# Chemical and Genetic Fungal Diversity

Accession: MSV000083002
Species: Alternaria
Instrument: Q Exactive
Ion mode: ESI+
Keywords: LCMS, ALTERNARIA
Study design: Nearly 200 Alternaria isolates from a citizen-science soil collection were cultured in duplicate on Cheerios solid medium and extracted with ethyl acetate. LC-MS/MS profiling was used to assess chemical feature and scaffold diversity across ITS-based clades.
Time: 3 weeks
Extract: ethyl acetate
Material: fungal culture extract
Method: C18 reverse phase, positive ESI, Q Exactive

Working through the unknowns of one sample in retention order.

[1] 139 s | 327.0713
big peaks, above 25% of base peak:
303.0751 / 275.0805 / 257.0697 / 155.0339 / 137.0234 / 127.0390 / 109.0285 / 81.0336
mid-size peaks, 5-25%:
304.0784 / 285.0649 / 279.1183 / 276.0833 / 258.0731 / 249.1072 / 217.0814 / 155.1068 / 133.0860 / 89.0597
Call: Ion formula probably C14H15O9+. The call may need more than this one scan.
Possible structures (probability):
Theogallin, O=C(OC1CC(O)(C(=O)O)CC(O)C1O)c1cc(O)c(O)c(O)c1 as [M+H-H2O]+: 0.28
5-Galloylshikimic acid, O=C(O)C1=CC(O)C(O)C(OC(=O)c2cc(O)c(O)c(O)c2)C1 as [M+H]+: 0.10
O=C(O)C1=CC(O)C(OC(=O)c2cc(O)c(O)c(O)c2)C(O)C1 as [M+H]+: 0.03
4-O-Galloylquinic acid, O=C(OC1C(O)CC(O)(C(=O)O)CC1O)c1cc(O)c(O)c(O)c1 as [M+H-H2O]+: 0.03
other: 0.56
Peak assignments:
155.0339 = C7H7O4+
137.0234 = C7H5O3+
127.0390 = C6H7O3+
109.0285 = C6H5O2+
89.0597 = C4H9O2+
81.0336 = C5H5O+

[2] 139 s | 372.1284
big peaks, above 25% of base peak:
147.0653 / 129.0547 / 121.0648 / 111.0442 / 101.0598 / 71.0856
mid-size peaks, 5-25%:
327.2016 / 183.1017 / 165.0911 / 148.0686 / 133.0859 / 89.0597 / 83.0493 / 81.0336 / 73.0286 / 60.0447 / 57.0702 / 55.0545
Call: Candidate ion formulas, none certain: C16H22NO9+ 0.52. Under C16H22NO9+: fragment formulas: 183.1017 C10H15O3+, 165.0911 C10H13O2+, 147.0653 C6H11O4+, 133.0859 C6H13O3+, 129.0547 C6H9O3+, 121.0648 C8H9O+, 111.0442 C6H7O2+, 101.0598 C5H9O2+, 89.0597 C4H9O2+, 83.0493 C5H7O+, 81.0336 C5H5O+, 73.0286 C3H5O2+, 71.0856 C5H11+, 57.0702 C4H9+, 55.0545 C4H7+.

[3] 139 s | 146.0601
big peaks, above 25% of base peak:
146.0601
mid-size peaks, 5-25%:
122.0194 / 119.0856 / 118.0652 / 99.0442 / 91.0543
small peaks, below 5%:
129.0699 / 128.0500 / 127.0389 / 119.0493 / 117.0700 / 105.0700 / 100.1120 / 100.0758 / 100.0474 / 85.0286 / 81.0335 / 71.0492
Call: The ion is C9H8NO+.

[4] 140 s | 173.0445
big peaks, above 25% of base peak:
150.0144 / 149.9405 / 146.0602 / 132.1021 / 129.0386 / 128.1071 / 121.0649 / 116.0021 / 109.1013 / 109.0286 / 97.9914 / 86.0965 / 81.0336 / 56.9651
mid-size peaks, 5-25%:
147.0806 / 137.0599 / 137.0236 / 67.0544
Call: Precursor loses 2 H2O to 137.0236, CH2O2 + H2O to 109.0286. By mass alone: 109.0286 C6H5O2+, 81.0336 C5H5O+, 67.0544 C5H7+.

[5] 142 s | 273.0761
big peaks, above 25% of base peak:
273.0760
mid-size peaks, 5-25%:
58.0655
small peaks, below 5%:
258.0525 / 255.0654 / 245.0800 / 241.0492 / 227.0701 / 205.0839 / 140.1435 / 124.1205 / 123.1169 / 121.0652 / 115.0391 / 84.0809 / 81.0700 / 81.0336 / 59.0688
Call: Ion formula probably C15H13O5+.

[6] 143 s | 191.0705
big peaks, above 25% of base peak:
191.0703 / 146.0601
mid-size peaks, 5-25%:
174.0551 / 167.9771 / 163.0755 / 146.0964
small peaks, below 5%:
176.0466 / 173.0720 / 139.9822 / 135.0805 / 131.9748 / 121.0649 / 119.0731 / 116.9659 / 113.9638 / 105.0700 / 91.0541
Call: The ion is C11H11O3+. Possibly formed in the source.

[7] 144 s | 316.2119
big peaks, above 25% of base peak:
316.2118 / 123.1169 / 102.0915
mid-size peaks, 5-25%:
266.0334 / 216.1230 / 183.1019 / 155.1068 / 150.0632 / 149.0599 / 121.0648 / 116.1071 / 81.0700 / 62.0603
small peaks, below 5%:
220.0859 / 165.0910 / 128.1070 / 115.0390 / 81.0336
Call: Tentatively COC(=O)CCC(=O)OCCN1C(C)(C)CC(O)CC1(C)C or a related isomer (C16H29NO5, [M+H]+).
Possible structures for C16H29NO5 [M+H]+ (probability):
COC(=O)CCC(=O)OCCN1C(C)(C)CC(O)CC1(C)C: 0.20
C=C(CC(=O)OC)OOCCN1C(C)(C)CC(O)CC1(C)C: 0.06
COC(=O)CCC(=O)OCCN1C(C)(C)CCC(O)C1(C)C: 0.05
COC(=O)CCC(=O)OC1CC(C)(C)N(CCO)C(C)(C)C1 (in silico): 0.03
other: 0.66
Peak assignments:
316.2118 = precursor
216.1230 = C10H18NO4+
183.1019 = C10H15O3+
165.0910 = C10H13O2+
155.1068 = C9H15O2+
149.0599 = C9H9O2+
123.1169 = C9H15+
121.0648 = C8H9O+
116.1071 = C6H14NO+
102.0915 = C5H12NO+
81.0700 = C6H9+
81.0336 = C5H5O+
62.0603 = C2H8NO+

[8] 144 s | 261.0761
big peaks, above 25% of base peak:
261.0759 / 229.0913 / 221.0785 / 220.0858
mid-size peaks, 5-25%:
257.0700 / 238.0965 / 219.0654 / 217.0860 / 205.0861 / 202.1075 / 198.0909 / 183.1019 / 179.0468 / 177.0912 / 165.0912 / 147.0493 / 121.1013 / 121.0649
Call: The ion is C14H13O5+. A better scan would help confirm this. Some main peaks are unassigned, so the spectrum may be mixed.

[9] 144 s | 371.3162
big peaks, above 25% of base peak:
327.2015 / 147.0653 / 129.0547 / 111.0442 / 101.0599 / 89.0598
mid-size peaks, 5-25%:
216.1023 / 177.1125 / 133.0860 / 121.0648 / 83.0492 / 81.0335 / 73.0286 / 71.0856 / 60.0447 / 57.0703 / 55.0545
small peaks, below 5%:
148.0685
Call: Likely Di(2-ethylhexyl) adipate, CCCCC(CC)COC(=O)CCCCC(=O)OCC(CC)CCCC (C22H42O4, [M+H]+). Likely class: Fatty Acyls.
Possible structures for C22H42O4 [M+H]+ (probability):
Di(2-ethylhexyl) adipate, CCCCC(CC)COC(=O)CCCCC(=O)OCC(CC)CCCC: 0.83
other: 0.17
Peak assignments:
147.0653 = C6H11O4+
129.0547 = C6H9O3+
121.0648 = C8H9O+
111.0442 = C6H7O2+
101.0599 = C5H9O2+
83.0492 = C5H7O+
81.0335 = C5H5O+
73.0286 = C3H5O2+
71.0856 = C5H11+
57.0703 = C4H9+ (*CCCC)
55.0545 = C4H7+

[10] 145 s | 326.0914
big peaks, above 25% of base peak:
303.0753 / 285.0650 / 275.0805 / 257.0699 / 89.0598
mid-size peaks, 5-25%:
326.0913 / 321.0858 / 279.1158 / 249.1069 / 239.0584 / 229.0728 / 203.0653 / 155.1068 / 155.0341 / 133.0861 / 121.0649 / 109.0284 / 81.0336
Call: By mass alone: 155.1068 C9H15O2+, 155.0341 C7H7O4+, 133.0861 C6H13O3+, 121.0649 C8H9O+, 109.0284 C6H5O2+, 89.0598 C4H9O2+, 81.0336 C5H5O+. Often a marker: 133.0861 (polyethylene glycol unit), 89.0598 (polyethylene glycol unit); isomers are possible.

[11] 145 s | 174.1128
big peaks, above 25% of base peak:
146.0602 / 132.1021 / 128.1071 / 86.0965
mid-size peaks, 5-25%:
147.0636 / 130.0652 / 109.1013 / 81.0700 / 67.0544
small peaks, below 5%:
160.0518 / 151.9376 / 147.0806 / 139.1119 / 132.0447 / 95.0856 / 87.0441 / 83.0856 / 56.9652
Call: Likely formula C8H15NO3 ([M+H]+, ion C8H16NO3+). Likely class: Carboxylic acids and derivatives.
Possible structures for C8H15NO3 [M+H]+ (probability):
N-acetyl-l-leucine, CC(=O)NC(CC(C)C)C(=O)O: 0.37
N-acetyl-d-norleucine, CCCCC(NC(C)=O)C(=O)O: 0.07
N-Acetyl-allo-isoleucine, CCC(C)C(NC(C)=O)C(=O)O: 0.04
other: 0.52
Peak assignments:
132.1021 = C6H14NO2+ (C2H2O lost)
128.1071 = C7H14NO+ (CH2O2 lost)
95.0856 = C7H11+ (CH5NO3 lost)
87.0441 = C4H7O2+ (C4H9NO lost)
86.0965 = C5H12N+ (C3H4O3 lost)
81.0700 = C6H9+ (C2H7NO3 lost)
67.0544 = C5H7+

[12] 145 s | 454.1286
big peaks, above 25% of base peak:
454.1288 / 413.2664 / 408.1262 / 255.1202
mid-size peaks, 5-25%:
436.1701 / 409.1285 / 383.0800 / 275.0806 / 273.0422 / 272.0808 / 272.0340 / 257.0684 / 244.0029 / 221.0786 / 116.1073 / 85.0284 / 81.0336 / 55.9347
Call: Likely iron adduct ion: FeC18H28N3O7+. A better scan would help confirm this.

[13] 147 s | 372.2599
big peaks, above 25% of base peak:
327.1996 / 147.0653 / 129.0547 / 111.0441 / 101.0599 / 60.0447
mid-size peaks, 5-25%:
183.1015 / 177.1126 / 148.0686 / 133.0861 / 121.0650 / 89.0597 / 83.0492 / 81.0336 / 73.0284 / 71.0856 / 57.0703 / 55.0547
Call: The ion is C16H38NO8+. Likely class: Organooxygen compounds. A better scan would help confirm this.
Peak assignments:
183.1015 = C10H15O3+
177.1126 = C8H17O4+
147.0653 = C6H11O4+
133.0861 = C6H13O3+
129.0547 = C6H9O3+
121.0650 = C8H9O+
111.0441 = C6H7O2+
101.0599 = C5H9O2+
89.0597 = C4H9O2+
83.0492 = C5H7O+
81.0336 = C5H5O+
73.0284 = C3H5O2+
71.0856 = C5H11+
57.0703 = C4H9+
55.0547 = C4H7+

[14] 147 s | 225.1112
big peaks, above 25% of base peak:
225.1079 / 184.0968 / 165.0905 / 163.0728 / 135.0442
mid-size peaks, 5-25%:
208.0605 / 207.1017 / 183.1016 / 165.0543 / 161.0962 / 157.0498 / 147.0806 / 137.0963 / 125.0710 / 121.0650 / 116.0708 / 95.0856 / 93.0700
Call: Precursor loses H2O to 207.1017, C2H4O2 to 165.0905, CH2O2 + H2O to 161.0962, C5H8 to 157.0498. By mass alone: 157.0498 C7H9O4+, 137.0963 C9H13O+, 121.0650 C8H9O+, 116.0708 C5H10NO2+, 95.0856 C7H11+, 93.0700 C7H9+.

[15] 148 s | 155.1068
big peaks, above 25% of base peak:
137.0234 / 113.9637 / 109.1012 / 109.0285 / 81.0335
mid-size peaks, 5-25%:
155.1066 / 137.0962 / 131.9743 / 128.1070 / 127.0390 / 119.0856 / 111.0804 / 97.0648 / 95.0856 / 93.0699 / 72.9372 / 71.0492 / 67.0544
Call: Likely formula C9H14O2 ([M+H]+, ion C9H15O2+).

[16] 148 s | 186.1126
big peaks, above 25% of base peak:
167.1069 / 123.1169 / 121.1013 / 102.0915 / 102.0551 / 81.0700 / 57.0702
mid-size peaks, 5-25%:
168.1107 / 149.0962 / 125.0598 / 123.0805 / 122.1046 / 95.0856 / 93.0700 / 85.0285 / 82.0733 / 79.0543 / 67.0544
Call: Likely formula C9H15NO3 ([M+H]+, ion C9H16NO3+). A better scan would help confirm this.
Possible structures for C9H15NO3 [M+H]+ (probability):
CC(=O)CC(=O)NC(=O)CC(C)C (in silico): 0.06
2-methyl-N-(3-oxobutanoyl)butanamide, CCC(C)C(=O)NC(=O)CC(C)=O: 0.05
N-(3-oxobutanoyl)pentanamide, CCCCC(=O)NC(=O)CC(C)=O: 0.04
other: 0.85
Peak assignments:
125.0598 = C7H9O2+ (C2H7NO lost)
123.0805 = C8H11O+ (CH5NO2 lost)
102.0915 = C5H12NO+ (C4H4O2 lost)
102.0551 = C4H8NO2+ (C5H8O lost)
95.0856 = C7H11+ (C2H5NO3 lost)
93.0700 = C7H9+ (C2H7NO3 lost)
85.0285 = C4H5O2+
81.0700 = C6H9+
79.0543 = C6H7+
67.0544 = C5H7+
57.0702 = C4H9+

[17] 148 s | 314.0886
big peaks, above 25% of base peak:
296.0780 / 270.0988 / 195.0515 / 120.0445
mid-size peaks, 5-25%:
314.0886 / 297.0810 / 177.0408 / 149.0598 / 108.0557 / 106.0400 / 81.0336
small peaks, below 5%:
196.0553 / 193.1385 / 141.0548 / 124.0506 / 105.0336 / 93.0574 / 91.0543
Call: [M+H]+ of C14H11N5O4; best candidate, uncertain: 4-[(2,4-dioxo-1H-pteridin-6-yl)methylamino]benzoic acid, O=C(O)c1ccc(NCc2cnc3[nH]c(=O)[nH]c(=O)c3n2)cc1. Likely class: Pteridines and derivatives.
Possible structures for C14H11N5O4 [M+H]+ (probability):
4-[(2,4-dioxo-1H-pteridin-6-yl)methylamino]benzoic acid, O=C(O)c1ccc(NCc2cnc3[nH]c(=O)[nH]c(=O)c3n2)cc1: 0.68
other: 0.32
Peak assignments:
314.0886 = precursor
296.0780 = C14H10N5O3+ (H2O lost)
270.0988 = C13H12N5O2+ (CO2 lost)
195.0515 = C7H7N4O3+
177.0408 = C7H5N4O2+
149.0598 = C9H9O2+
124.0506 = C5H6N3O+
120.0445 = C7H6NO+
108.0557 = C5H6N3+
106.0400 = C5H4N3+
81.0336 = C5H5O+

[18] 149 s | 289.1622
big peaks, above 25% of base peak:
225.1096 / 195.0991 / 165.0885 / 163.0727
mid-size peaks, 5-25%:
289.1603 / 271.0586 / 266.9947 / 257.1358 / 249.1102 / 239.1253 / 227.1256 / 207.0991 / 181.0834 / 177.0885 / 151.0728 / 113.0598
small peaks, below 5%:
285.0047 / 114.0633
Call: Ion formula probably C10H21N6O4+. Likely class: Organooxygen compounds.
Peak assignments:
289.1603 = precursor
257.1358 = C9H17N6O3+ (CH4O lost)
239.1253 = C9H15N6O2+ (CH6O2 lost)
227.1256 = C8H15N6O2+ (C2H6O2 lost)
225.1096 = C8H13N6O2+ (C2H8O2 lost)
207.0991 = C8H11N6O+ (C2H10O3 lost)
195.0991 = C7H11N6O+ (C3H10O3 lost)
177.0885 = C7H9N6+
113.0598 = C6H9O2+

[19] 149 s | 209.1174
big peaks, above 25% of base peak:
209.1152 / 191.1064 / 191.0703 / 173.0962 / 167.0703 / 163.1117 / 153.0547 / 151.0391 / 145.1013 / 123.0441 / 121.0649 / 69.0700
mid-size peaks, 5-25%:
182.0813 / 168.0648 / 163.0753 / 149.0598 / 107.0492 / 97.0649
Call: Precursor loses H2O to 191.1064, 2 H2O to 173.0962, C3H6 to 167.0703, CH2O2 + H2O to 145.1013. By mass alone: 163.1117 C11H15O+, 153.0547 C8H9O3+, 145.1013 C11H13+, 123.0441 C7H7O2+, 121.0649 C8H9O+, 107.0492 C7H7O+, 97.0649 C6H9O+, 69.0700 C5H9+.

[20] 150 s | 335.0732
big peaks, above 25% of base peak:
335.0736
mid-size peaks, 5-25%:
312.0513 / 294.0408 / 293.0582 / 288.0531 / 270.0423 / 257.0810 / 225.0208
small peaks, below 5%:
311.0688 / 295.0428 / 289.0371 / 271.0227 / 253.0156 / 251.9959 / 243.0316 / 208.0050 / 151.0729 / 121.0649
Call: Ion formula probably C14H16NaO8+. This ion alone may not settle the call.

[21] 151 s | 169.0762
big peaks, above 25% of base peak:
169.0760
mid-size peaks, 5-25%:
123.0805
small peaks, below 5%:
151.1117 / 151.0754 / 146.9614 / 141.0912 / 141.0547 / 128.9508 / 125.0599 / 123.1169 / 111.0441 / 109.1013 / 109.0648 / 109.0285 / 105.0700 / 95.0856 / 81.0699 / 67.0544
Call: By mass alone: 109.1013 C8H13+, 105.0700 C8H9+, 95.0856 C7H11+, 81.0699 C6H9+, 67.0544 C5H7+.

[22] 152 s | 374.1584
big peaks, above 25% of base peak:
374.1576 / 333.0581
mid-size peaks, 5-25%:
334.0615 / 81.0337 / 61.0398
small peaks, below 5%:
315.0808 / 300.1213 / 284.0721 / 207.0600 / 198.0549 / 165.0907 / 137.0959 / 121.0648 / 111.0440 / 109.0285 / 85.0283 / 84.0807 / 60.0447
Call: Ion formula probably C18H25NNaO6+. A better scan would help confirm this.

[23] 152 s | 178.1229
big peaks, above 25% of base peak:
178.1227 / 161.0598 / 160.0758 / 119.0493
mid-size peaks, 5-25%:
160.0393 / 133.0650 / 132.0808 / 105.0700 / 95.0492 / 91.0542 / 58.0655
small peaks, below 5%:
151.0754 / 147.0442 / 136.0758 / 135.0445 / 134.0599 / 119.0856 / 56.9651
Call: The ion is C11H16NO+.
Possible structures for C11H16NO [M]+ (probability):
(2-formylphenyl)methyl-trimethylazanium, C[N+](C)(C)Cc1ccccc1C=O: 0.25
trimethyl(phenacyl)azanium, C[N+](C)(C)CC(=O)c1ccccc1: 0.04
(3-formylphenyl)methyl-trimethylazanium, C[N+](C)(C)Cc1cccc(C=O)c1: 0.03
other: 0.68
Peak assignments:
178.1227 = precursor
136.0758 = C8H10NO+ (C3H6 lost)
134.0599 = C8H8NO+ (C3H8 lost)
133.0650 = C9H9O+ (C2H7N lost)
132.0808 = C9H10N+ (C2H6O lost)
119.0856 = C9H11+ (C2H5NO lost)
119.0493 = C8H7O+ (C3H9N lost)
105.0700 = C8H9+ (C3H7NO lost)
95.0492 = C6H7O+ (C5H9N lost)
91.0542 = C7H7+ (C4H9NO lost)
58.0655 = C3H8N+

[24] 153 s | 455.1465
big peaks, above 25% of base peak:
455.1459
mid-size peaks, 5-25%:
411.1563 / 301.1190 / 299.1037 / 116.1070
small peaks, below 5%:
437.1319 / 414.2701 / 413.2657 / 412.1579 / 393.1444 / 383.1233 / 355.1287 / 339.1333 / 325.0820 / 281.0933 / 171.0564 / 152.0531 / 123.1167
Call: Likely formula C18H28N2O8S ([M+Na]+, ion C18H28N2NaO8S+).
Peak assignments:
455.1459 = precursor
411.1563 = C17H28N2NaO6S+ (CO2 lost)
393.1444 = C17H26N2NaO5S+ (CH2O3 lost)
325.0820 = C12H18N2NaO5S+
281.0933 = C11H18N2NaO3S+
171.0564 = C5H12N2NaOS+
152.0531 = C8H10NS+
123.1167 = C9H15+
116.1070 = C6H14NO+

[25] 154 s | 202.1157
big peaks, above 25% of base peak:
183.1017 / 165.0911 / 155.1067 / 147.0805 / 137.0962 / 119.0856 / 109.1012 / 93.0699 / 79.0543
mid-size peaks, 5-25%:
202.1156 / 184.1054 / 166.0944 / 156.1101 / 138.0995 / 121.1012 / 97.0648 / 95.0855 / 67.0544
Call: Likely formula C10H16O4 ([M+H]+, ion C10H17O4+). The selected precursor is its M+1 isotope peak.
